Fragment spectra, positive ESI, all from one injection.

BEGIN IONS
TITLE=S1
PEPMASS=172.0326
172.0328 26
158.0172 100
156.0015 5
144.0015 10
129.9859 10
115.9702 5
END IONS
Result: Reads as metal adduct ion. Estimated probability 0.56. Eluted at 1505 s.

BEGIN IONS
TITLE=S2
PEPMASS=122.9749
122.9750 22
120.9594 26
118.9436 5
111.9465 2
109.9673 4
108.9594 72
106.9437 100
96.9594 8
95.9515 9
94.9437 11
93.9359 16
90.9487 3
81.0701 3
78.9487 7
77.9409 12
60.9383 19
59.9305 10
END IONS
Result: Reads as inorganic or metal-containing ion. Estimated probability 0.80. Eluted at 1506 s.

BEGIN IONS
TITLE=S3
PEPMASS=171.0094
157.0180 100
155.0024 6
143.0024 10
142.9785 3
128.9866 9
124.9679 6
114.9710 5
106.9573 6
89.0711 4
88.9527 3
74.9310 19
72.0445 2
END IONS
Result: Likely calcium adduct ion: CaC3H12O3Cl+. A better scan would help confirm this. Estimated probability 0.69. Eluted at 1506 s.

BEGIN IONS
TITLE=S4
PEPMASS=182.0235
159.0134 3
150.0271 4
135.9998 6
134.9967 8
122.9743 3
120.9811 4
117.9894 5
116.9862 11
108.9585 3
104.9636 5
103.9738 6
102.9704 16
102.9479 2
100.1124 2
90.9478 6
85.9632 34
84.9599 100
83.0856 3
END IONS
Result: Reads as inorganic or metal-containing ion. Estimated probability 0.80. Eluted at 1507 s.

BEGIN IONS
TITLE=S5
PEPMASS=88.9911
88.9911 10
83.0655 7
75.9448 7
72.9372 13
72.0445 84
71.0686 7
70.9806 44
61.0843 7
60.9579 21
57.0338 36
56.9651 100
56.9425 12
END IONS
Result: Reads as inorganic or metal-containing ion. A better scan would help confirm this. Estimated probability 0.78. Eluted at 1507 s.

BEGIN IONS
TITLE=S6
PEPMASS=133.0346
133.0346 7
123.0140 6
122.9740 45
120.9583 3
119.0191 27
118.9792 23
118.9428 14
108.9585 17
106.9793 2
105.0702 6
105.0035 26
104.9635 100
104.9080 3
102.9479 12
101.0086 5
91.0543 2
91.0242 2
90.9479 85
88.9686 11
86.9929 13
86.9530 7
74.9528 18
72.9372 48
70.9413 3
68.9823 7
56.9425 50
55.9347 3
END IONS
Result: Likely magnesium adduct ion: MgC3H9O4+. A better scan would help confirm this. Estimated probability 0.95. Eluted at 1507 s.

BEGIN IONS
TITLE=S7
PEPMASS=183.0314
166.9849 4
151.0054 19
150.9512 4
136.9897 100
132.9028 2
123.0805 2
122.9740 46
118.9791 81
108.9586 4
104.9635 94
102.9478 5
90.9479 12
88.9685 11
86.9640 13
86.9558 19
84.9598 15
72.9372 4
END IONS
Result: Reads as inorganic or metal-containing ion. Estimated probability 0.80. Eluted at 1508 s.

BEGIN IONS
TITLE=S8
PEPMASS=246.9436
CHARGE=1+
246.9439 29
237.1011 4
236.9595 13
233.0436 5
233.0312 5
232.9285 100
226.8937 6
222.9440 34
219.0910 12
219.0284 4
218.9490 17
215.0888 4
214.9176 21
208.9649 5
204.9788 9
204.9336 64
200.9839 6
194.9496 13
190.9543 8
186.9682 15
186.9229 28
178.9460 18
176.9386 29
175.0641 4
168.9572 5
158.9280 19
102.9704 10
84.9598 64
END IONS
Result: Reads as inorganic or metal-containing ion. Estimated probability 0.80. Eluted at 1509 s.

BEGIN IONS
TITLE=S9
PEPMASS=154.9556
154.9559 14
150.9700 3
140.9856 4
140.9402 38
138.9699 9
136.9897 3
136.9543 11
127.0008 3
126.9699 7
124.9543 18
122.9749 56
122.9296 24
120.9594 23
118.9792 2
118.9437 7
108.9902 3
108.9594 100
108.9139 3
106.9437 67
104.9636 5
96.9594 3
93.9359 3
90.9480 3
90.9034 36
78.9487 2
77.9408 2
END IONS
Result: Reads as inorganic or metal-containing ion. Estimated probability 0.80. Eluted at 1509 s.

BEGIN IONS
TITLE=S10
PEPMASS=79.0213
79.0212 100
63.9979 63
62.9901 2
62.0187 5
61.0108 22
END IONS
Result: [M+H]+ of C2H6OS: Dimethyl sulfoxide, C[S+](C)[O-]. Estimated probability 0.90. Eluted at 1509 s.
Ranked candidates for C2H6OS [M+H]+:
- Dimethyl sulfoxide, C[S+](C)[O-]: 90%
- not listed: 10%
Assigned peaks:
- 79.0212: C2H7OS+ (precursor)
- 61.0108: C2H5S+ loss of H2O

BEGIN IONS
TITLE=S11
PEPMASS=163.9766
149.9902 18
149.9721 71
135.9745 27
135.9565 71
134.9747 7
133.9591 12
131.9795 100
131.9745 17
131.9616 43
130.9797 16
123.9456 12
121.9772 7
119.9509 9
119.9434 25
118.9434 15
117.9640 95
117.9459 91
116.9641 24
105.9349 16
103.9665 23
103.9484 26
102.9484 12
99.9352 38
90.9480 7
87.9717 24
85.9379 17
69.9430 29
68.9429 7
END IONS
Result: Reads as inorganic or metal-containing ion. Estimated probability 0.80. Eluted at 1510 s.

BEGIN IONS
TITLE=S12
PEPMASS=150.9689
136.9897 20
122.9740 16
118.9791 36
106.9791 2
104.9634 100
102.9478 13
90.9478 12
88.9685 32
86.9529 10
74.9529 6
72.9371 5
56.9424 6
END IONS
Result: Reads as inorganic or metal-containing ion. Estimated probability 0.80. Eluted at 1510 s.

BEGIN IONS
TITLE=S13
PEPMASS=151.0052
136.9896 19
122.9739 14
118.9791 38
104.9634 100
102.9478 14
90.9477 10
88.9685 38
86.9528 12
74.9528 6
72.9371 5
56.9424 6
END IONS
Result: Reads as inorganic or metal-containing ion. Estimated probability 0.80. Eluted at 1511 s.

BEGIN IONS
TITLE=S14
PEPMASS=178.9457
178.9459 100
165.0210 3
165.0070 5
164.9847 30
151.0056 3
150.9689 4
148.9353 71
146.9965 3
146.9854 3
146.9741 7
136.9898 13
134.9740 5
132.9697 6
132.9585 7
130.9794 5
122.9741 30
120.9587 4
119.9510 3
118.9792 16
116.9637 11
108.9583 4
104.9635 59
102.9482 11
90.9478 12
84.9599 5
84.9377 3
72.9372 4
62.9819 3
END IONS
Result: Reads as inorganic or metal-containing ion. Estimated probability 0.80. Eluted at 1511 s.

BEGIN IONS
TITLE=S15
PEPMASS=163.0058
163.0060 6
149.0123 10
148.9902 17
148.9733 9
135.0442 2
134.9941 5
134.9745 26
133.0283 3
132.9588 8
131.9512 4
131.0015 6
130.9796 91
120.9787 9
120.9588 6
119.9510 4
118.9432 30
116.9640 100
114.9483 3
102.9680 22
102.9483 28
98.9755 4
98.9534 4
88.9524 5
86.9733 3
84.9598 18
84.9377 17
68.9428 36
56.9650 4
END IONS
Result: Reads as inorganic or metal-containing ion. Estimated probability 0.80. Eluted at 1512 s.

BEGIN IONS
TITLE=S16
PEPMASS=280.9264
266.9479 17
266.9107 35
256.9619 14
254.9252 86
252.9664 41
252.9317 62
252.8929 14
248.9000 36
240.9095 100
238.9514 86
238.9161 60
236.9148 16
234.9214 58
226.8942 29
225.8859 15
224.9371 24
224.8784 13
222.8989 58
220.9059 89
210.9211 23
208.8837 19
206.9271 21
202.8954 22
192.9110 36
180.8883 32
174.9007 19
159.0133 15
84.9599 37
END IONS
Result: Reads as inorganic or metal-containing ion. Estimated probability 0.80. Eluted at 1513 s.

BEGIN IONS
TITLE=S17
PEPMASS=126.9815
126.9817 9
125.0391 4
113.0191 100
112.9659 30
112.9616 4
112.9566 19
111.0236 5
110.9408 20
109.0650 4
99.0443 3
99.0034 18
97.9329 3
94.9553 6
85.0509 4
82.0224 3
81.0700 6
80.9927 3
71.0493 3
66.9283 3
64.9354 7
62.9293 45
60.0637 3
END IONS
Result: Likely copper adduct ion: CuC2H8O2+. A better scan would help confirm this. Estimated probability 0.82. Eluted at 1514 s.

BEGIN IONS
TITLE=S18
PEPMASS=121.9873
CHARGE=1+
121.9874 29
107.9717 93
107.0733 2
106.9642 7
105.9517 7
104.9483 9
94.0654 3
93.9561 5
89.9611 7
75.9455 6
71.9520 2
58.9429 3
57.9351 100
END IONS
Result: Reads as inorganic or metal-containing ion. Estimated probability 0.80. Eluted at 1514 s.

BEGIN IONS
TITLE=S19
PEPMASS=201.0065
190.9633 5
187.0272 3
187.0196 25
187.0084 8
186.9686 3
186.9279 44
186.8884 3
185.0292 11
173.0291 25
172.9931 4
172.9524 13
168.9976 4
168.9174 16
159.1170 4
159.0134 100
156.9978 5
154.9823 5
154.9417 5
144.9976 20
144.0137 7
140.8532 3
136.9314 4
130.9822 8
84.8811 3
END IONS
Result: Reads as inorganic or metal-containing ion. A better scan would help confirm this. Estimated probability 0.75. Eluted at 1515 s.

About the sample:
Instrument: Q Exactive HF
Study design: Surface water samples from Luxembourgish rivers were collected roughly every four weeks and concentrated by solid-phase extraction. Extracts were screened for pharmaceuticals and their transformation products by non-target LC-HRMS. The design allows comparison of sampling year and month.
This injection: setting: river, Luxembourg monitoring; material: river surface water; extract: solid-phase extraction (HLB disk), acetonitrile/water 10:90; method: LC-HRMS Q Exactive HF, positive mode
Study: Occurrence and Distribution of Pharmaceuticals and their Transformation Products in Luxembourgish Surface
